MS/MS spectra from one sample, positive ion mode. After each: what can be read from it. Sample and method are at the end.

{"Spectrum": "F1", "PrecursorMz": 345.1808, "ChargeState": "1+", "x": [72.0810, 86.0965, 146.1175, 171.1491, 173.1282, 201.1236, 272.1652, 328.1530, 329.1567, 345.1798], "h": [58, 80, 65, 45, 100, 21, 22, 84, 23, 24], "label": ["C4H10N+", "C5H12N+", "C7H16NO2+", "C9H19N2O+", "C8H17N2O2+", "C9H17N2O3+", "C17H22NO2+", "C19H22NO4+", "", "C19H25N2O4+ (precursor)"]}
Interpretation: Ion formula probably C19H25N2O4+. This spectrum alone may not be enough to confirm it. Estimated probability 0.53. It comes off at 2.7 min.

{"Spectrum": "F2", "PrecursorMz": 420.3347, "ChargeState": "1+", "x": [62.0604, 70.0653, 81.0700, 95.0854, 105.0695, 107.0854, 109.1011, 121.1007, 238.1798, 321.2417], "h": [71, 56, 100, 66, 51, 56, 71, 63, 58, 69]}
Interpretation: By mass alone: 109.1011 C8H13+, 107.0854 C8H11+, 105.0695 C8H9+, 95.0854 C7H11+, 81.0700 C6H9+, 70.0653 C4H8N+, 62.0604 C2H8NO+. Possible markers: 70.0653 (proline immonium). It comes off at 3.3 min.

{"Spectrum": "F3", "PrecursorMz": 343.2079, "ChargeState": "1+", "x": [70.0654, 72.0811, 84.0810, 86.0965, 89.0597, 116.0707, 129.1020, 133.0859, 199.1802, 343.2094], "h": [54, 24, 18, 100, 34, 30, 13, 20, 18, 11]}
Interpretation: By mass alone: 116.0707 C5H10NO2+, 89.0597 C4H9O2+, 86.0965 C5H12N+, 84.0810 C5H10N+, 72.0811 C4H10N+, 70.0654 C4H8N+. Possible markers: 89.0597 (polyethylene glycol unit), 86.0965 (leucine or isoleucine immonium), 84.0810 (lysine or pipecolate immonium). It comes off at 1.9 min.

{"Spectrum": "F4", "PrecursorMz": 364.2840, "ChargeState": "1+", "x": [57.0704, 69.0703, 81.0700, 90.9765, 95.0855, 133.1011, 147.1160, 149.0230, 209.1153, 364.2847], "h": [24, 10, 22, 18, 10, 9, 9, 10, 10, 100], "label": ["C4H9+", "C5H9+", "C6H9+", "", "C7H11+", "C10H13+", "C11H15+", "C8H5O3+", "", "C22H38NO3+ (precursor)"]}
Interpretation: Likely formula C22H34O3 ([M+NH4]+, ion C22H38NO3+). Estimated probability 0.82. It comes off at 5.0 min.

{"Spectrum": "F5", "PrecursorMz": 282.1413, "ChargeState": "1+", "x": [70.0653, 84.0810, 86.0963, 89.0597, 120.0807, 123.0556, 133.0859, 162.0550, 264.0180, 282.1418], "h": [10, 11, 9, 39, 7, 9, 15, 7, 7, 100], "label": ["C4H8N+", "C5H10N+", "C5H12N+", "C4H9O2+", "C8H10N+", "C6H7N2O+", "C6H13O3+", "C9H8NO2+", "", "C11H21N3NaO4+ (precursor)"]}
Interpretation: Ion formula probably C11H21N3NaO4+. This ion alone may not settle the call. Estimated probability 0.64. It comes off at 1.6 min.

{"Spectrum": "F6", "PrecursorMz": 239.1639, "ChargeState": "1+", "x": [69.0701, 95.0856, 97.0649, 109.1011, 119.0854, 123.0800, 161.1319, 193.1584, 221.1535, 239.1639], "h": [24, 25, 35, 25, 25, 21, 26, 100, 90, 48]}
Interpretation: Losses from the precursor: H2O to 221.1535, CH2O2 to 193.1584. By mass alone: 161.1319 C12H17+, 119.0854 C9H11+, 109.1011 C8H13+, 95.0856 C7H11+, 69.0701 C5H9+. It comes off at 3.2 min.

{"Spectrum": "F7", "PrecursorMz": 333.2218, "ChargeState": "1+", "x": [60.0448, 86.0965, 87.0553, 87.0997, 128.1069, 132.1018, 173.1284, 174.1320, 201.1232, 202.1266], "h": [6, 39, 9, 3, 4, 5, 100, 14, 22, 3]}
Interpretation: Likely formula C15H29N3O5 ([M+H]+, ion C15H30N3O5+). What was isolated is the M+1 isotope of that ion. Estimated probability 0.78. It comes off at 2.3 min.

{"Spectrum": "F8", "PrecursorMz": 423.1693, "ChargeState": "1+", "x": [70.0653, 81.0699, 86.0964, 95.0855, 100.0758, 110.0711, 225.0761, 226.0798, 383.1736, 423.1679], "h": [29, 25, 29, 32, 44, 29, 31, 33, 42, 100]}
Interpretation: By mass alone: 95.0855 C7H11+, 86.0964 C5H12N+, 81.0699 C6H9+, 70.0653 C4H8N+. Possible markers: 86.0964 (leucine or isoleucine immonium), 70.0653 (proline immonium). Candidate ion formulas, none certain: C19H27N4O5S+ (score 0.12, explains 100%). It comes off at 3.0 min.

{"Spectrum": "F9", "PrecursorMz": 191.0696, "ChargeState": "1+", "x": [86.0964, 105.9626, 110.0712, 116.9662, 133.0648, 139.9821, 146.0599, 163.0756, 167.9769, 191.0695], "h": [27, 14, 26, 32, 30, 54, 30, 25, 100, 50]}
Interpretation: Losses from the precursor: CO to 163.0756. By mass alone: 86.0964 C5H12N+. Possible markers: 86.0964 (leucine or isoleucine immonium). It comes off at 1.9 min.

{"Spectrum": "F10", "PrecursorMz": 255.1300, "ChargeState": "1+", "x": [69.0701, 70.0654, 84.0808, 84.9597, 86.0965, 120.0806, 158.1172, 232.9282, 233.0108, 255.1329], "h": [21, 44, 33, 23, 37, 22, 21, 50, 49, 100], "label": ["C5H9+", "C4H8N+", "C5H10N+", "", "C5H12N+", "C8H10N+", "C8H16NO2+", "", "", "C10H20N2NaO4+ (precursor)"]}
Interpretation: Likely formula C10H20N2O4 ([M+Na]+, ion C10H20N2NaO4+). This ion alone may not settle the call. Estimated probability 0.70. It comes off at 1.7 min.

{"Spectrum": "F11", "PrecursorMz": 362.2119, "ChargeState": "1+", "x": [70.0654, 72.0810, 86.0964, 116.0706, 120.0807, 201.1237, 202.1271, 215.1390, 217.1352, 263.1391], "h": [100, 23, 51, 13, 38, 18, 22, 59, 14, 30], "label": ["C4H8N+", "C4H10N+", "C5H12N+", "C5H10NO2+", "C8H10N+", "C9H17N2O3+", "C10H20NOS+", "C10H19N2O3+", "", ""]}
Interpretation: Likely formula C16H31N3O4S ([M+H]+, ion C16H32N3O4S+). This scan alone may not settle the call. Estimated probability 0.75. It comes off at 2.3 min.
Structure candidates for C16H31N3O4S [M+H]+, most likely first: 8% Met-Ile-Val, CCC(C)C(NC(=O)C(N)CCSC)C(=O)NC(C(=O)O)C(C)C; 7% Met-Leu-Val, CSCCC(N)C(=O)NC(CC(C)C)C(=O)NC(C(=O)O)C(C)C; 85% something else

{"Spectrum": "F12", "PrecursorMz": 316.2844, "ChargeState": "1+", "x": [67.0544, 69.0702, 81.0701, 83.0856, 95.0855, 97.1013, 109.1011, 121.1012, 149.0597, 279.2317], "h": [29, 35, 49, 44, 59, 26, 41, 24, 100, 26], "label": ["C5H7+", "C5H9+", "C6H9+", "C6H11+", "C7H11+", "C7H13+", "C8H13+", "", "", ""]}
Interpretation: Ion formula probably C18H38NO3+. Estimated probability 0.84. It comes off at 4.8 min.

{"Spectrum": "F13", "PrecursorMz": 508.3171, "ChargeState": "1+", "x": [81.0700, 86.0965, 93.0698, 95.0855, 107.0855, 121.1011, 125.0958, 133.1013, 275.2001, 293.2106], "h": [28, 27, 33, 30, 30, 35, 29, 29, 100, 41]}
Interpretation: By mass alone: 133.1013 C10H13+, 107.0855 C8H11+, 95.0855 C7H11+, 93.0698 C7H9+, 86.0965 C5H12N+, 81.0700 C6H9+. Possible markers: 86.0965 (leucine or isoleucine immonium). Candidate ion formulas, none certain: C30H42N3O4+ (score 0.11, explains 96%). It comes off at 3.3 min.

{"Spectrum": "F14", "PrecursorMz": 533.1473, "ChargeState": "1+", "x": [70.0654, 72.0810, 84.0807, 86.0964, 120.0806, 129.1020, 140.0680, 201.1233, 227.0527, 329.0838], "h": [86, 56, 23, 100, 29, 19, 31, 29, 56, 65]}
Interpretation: By mass alone: 120.0806 C8H10N+, 86.0964 C5H12N+, 84.0807 C5H10N+, 72.0810 C4H10N+, 70.0654 C4H8N+. Possible markers: 120.0806 (phenylalanine immonium), 86.0964 (leucine or isoleucine immonium), 84.0807 (lysine or pipecolate immonium). It comes off at 2.4 min.

{"Spectrum": "F15", "PrecursorMz": 213.1845, "ChargeState": "1+", "x": [57.0340, 69.0702, 81.0700, 85.0649, 95.0855, 107.0855, 121.1012, 123.1168, 135.1167, 177.1638], "h": [49, 35, 74, 63, 43, 37, 71, 100, 32, 58], "label": ["C3H5O+", "C5H9+", "C6H9+", "C5H9O+", "C7H11+", "C8H11+", "", "C9H15+", "C10H15+", "C13H21+"]}
Interpretation: Likely formula C13H24O2 ([M+H]+, ion C13H25O2+). Estimated probability 0.88. It comes off at 4.3 min.

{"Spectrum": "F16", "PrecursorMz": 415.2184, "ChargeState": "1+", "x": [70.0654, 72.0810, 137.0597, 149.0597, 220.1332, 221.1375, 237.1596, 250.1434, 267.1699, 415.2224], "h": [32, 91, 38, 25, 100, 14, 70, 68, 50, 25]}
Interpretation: By mass alone: 72.0810 C4H10N+, 70.0654 C4H8N+. Possible markers: 70.0654 (proline immonium). It comes off at 2.9 min.

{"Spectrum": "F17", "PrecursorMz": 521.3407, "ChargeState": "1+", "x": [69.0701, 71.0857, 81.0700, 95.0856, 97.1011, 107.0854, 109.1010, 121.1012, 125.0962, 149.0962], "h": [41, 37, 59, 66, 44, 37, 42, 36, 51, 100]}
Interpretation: A weak lead: LPC 18:2, C26H50NO7P, [M+H]+. What was isolated is the M+1 isotope of that ion. Estimated probability 0.59. It comes off at 4.9 min.

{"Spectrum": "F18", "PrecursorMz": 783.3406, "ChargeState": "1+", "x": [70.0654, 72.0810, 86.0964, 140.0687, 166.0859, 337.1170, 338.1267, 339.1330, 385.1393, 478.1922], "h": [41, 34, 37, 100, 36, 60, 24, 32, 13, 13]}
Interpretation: By mass alone: 86.0964 C5H12N+, 72.0810 C4H10N+, 70.0654 C4H8N+. Possible markers: 86.0964 (leucine or isoleucine immonium), 70.0654 (proline immonium). It comes off at 2.8 min.

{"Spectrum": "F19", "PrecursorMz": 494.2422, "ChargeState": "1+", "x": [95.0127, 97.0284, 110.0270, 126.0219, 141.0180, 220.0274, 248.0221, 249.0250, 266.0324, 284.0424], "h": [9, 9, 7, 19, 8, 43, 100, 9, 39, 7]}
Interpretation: By mass alone: 95.0127 C5H3O2+. Candidate ion formulas, none certain: C22H40NO9S+ (score 0.20, explains 100%). It comes off at 4.2 min.

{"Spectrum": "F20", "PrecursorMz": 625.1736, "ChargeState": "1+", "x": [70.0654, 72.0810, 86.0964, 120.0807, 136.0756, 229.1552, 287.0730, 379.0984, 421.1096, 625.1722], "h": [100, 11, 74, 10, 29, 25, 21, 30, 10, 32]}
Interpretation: By mass alone: 120.0807 C8H10N+, 86.0964 C5H12N+, 72.0810 C4H10N+, 70.0654 C4H8N+. Possible markers: 86.0964 (leucine or isoleucine immonium), 70.0654 (proline immonium). It comes off at 2.5 min.

{"Spectrum": "F21", "PrecursorMz": 449.3257, "ChargeState": "1+", "x": [67.0546, 71.0856, 81.0700, 95.0856, 97.1011, 107.0853, 140.0681, 413.3039, 431.3156, 449.3274], "h": [19, 19, 31, 35, 19, 22, 100, 21, 27, 21], "label": ["C5H7+", "C5H11+", "C6H9+", "C7H11+", "C7H13+", "C8H11+", "", "C27H41O3+", "C27H43O4+", "C27H45O5+ (precursor)"]}
Interpretation: Likely formula C27H44O5 ([M+H]+, ion C27H45O5+). This scan alone may not settle the call. Estimated probability 0.89. It comes off at 5.1 min.

{"Spectrum": "F22", "PrecursorMz": 356.2545, "ChargeState": "1+", "x": [81.0701, 95.0855, 105.0698, 107.0856, 119.0855, 133.1011, 145.1011, 159.1170, 213.1639, 356.2532], "h": [38, 38, 32, 43, 30, 29, 35, 37, 45, 100], "label": ["C6H9+", "C7H11+", "C8H9+", "C8H11+", "C9H11+", "C10H13+", "C11H13+", "C12H15+", "C16H21+", "C21H35NNaO2+ (precursor)"]}
Interpretation: Ion formula probably C21H35NNaO2+. This ion alone may not settle the call. Estimated probability 0.83. It comes off at 3.8 min.

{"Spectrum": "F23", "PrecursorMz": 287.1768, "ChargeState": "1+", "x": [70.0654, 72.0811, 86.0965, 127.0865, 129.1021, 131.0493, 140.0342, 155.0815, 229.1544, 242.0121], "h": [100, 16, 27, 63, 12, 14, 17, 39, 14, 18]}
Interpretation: By mass alone: 86.0965 C5H12N+, 72.0811 C4H10N+, 70.0654 C4H8N+. Possible markers: 86.0965 (leucine or isoleucine immonium), 70.0654 (proline immonium). It comes off at 1.4 min.

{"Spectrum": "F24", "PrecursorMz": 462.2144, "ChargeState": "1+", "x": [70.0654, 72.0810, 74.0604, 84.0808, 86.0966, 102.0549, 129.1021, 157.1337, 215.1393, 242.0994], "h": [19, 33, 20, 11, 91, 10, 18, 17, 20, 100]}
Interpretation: Ion formula probably C18H34N2NaO10+. What was isolated is the M+1 isotope of that ion. Estimated probability 0.57. It comes off at 0.6 min.

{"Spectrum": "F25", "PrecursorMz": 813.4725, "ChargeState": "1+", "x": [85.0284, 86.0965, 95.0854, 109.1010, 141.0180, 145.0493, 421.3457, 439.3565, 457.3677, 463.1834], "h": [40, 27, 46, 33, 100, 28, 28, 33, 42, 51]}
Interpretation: By mass alone: 109.1010 C8H13+, 95.0854 C7H11+, 86.0965 C5H12N+, 85.0284 C4H5O2+. Possible markers: 86.0965 (leucine or isoleucine immonium). It comes off at 3.2 min.

{"Spectrum": "F26", "PrecursorMz": 426.3241, "ChargeState": "1+", "x": [81.0700, 95.0856, 107.0854, 109.1010, 118.0862, 121.1011, 147.1166, 159.1168, 175.1480, 426.3224], "h": [8, 15, 7, 12, 100, 9, 5, 8, 5, 10], "label": ["C6H9+", "C7H11+", "C8H11+", "C8H13+", "", "", "C11H15+", "C12H15+", "C13H19+", "C24H44NO5+ (precursor)"]}
Interpretation: Ion formula probably C24H44NO5+. This scan alone may not settle the call. Estimated probability 0.83. It comes off at 4.6 min.

{"Spectrum": "F27", "PrecursorMz": 319.2248, "ChargeState": "1+", "x": [70.0653, 72.0810, 74.0604, 84.0808, 86.0965, 130.0863, 173.1280, 201.1232, 219.1345, 319.2230], "h": [53, 100, 36, 84, 58, 64, 53, 64, 43, 51], "label": ["C4H8N+", "C4H10N+", "C3H8NO+", "C5H10N+", "C5H12N+", "C6H12NO2+", "C8H17N2O2+", "C9H17N2O3+", "C9H19N2O4+", "C15H31N2O5+ (precursor)"]}
Interpretation: Likely formula C15H30N2O5 ([M+H]+, ion C15H31N2O5+). Estimated probability 0.75. It comes off at 1.4 min.
Structure candidates, most likely first: 8% Pegvaliase, COCCOCCCCCC(=O)NCCCCC(N)C(=O)O as [M+H]+; 3% Glu-C10:0, CCCCCCCCCC(=O)NC(CCC(=O)O)C(=O)O as [M+NH4]+; 89% something else

{"Spectrum": "F28", "PrecursorMz": 282.1413, "ChargeState": "1+", "x": [70.0654, 74.0604, 86.0966, 120.0808, 123.0791, 137.0458, 151.0480, 166.0725, 169.0584, 282.1418], "h": [24, 24, 21, 90, 31, 62, 21, 97, 39, 100], "label": ["C4H8N+", "C3H8NO+", "C5H12N+", "C8H10N+", "C6H9N3+•", "", "C5H8N2NaO2+", "", "C5H10N2NaO3+", "C11H21N3NaO4+ (precursor)"]}
Interpretation: Likely formula C11H21N3O4 ([M+Na]+, ion C11H21N3NaO4+). Estimated probability 0.84. It comes off at 0.5 min.

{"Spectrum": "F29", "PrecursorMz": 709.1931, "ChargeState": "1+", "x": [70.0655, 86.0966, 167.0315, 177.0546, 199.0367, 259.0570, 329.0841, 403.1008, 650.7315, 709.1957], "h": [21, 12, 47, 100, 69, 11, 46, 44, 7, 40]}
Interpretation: By mass alone: 86.0966 C5H12N+, 70.0655 C4H8N+. Possible markers: 70.0655 (proline immonium). It comes off at 3.2 min.

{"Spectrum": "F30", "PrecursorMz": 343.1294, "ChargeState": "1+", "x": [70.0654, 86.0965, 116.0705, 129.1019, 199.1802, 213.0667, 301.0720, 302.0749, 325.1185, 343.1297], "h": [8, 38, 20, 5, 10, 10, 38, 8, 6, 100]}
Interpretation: Losses from the precursor: H2O to 325.1185. By mass alone: 116.0705 C5H10NO2+, 86.0965 C5H12N+, 70.0654 C4H8N+. Possible markers: 86.0965 (leucine or isoleucine immonium), 70.0654 (proline immonium). It comes off at 2.0 min.

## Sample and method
Sample origin: Mus musculus
MS platform: Q Exactive
Preparation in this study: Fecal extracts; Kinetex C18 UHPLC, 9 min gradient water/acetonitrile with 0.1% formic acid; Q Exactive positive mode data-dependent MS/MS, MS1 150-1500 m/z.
Method: C18 UHPLC, Q Exactive, positive mode
Material: feces
Strain: C57BL/6N
Study: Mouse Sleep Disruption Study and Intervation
